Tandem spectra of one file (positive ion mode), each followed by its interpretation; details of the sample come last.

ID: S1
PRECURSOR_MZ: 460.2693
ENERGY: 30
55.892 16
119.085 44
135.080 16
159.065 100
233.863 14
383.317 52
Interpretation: Fragments with one fitting formula: 159.065 C7H11O4+, 135.080 C9H11O+, 119.085 C9H11+. No confident formula. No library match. The spectrum may be mixed. Observed at 1474 s.

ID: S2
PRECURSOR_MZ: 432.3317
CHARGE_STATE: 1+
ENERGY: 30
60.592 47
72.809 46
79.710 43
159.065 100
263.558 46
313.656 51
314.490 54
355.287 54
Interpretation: Tentative composition C23H46NO6+. Observed at 1475 s.

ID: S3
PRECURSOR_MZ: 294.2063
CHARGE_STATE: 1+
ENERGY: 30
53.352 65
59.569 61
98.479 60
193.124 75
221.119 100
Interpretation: The ion is C17H28NO3+. This scan alone may not settle the call. Much of the strong signal is not assigned to this ion. Observed at 1475 s.

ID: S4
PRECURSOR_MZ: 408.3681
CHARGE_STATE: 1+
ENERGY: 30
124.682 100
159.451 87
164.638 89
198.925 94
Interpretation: Tentative composition C22H50NO5+. This scan alone may not settle the call. Much of the strong signal is not assigned to this ion. Observed at 1475 s.

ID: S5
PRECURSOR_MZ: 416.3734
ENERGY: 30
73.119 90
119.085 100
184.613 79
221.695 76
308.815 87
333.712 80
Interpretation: Tentative composition C24H50NO4+. This scan alone may not settle the call. Much of the strong signal is not assigned to this ion. The spectrum may be mixed. Observed at 1475 s.

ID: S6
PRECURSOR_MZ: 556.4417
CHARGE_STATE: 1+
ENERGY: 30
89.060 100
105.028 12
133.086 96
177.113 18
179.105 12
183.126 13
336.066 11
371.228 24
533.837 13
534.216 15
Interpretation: [M+NH4]+ of C28H58O9; probably Octaethylene glycol monododecyl ether, CCCCCCCCCCCCOCCOCCOCCOCCOCCOCCOCCOCCO or a near isomer. Likely class: Organooxygen compounds. Confidence 0.73. Observed at 1475 s.
Possible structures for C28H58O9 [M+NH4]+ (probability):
Octaethylene glycol monododecyl ether, CCCCCCCCCCCCOCCOCCOCCOCCOCCOCCOCCOCCO: 0.73
something else: 0.27
Peak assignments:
89.060 C4H9O2+
133.086 C6H13O3+
177.113 C8H17O4+

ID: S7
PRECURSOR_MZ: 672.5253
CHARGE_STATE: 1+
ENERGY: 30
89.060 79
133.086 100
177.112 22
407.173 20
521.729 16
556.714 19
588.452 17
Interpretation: Ion C34H74NO11+, likely [M+NH4]+ of C34H70O11; structure open. Likely class: Organooxygen compounds. Confidence 0.82. Observed at 1475 s.
Possible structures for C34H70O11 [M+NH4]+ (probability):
CCCCCCCCCCCCCCOCCOCCOCCOCCOCCOCCOCCOCCOCCOCCO: 0.35
something else: 0.65
Peak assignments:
89.060 C4H9O2+
133.086 C6H13O3+
177.112 C8H17O4+

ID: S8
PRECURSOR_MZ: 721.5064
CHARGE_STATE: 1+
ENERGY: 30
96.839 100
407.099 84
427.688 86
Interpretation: Tentative composition C36H74NaO12+. This ion alone may not settle the call. Much of the strong signal is not assigned to this ion. Observed at 1475 s.

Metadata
Source: Caenorhabditis elegans
Instrument: Thermo Orbitrap ID-X Tribrid
Method: positive mode lipidomics, C18
Material: whole worms (day 1 adults)
Time: day 1 adult
Medium: NGM plates with OP50, 51 mM NaCl
Genotype: wild type
Sample: sample source: C.Elegans tissue
Project: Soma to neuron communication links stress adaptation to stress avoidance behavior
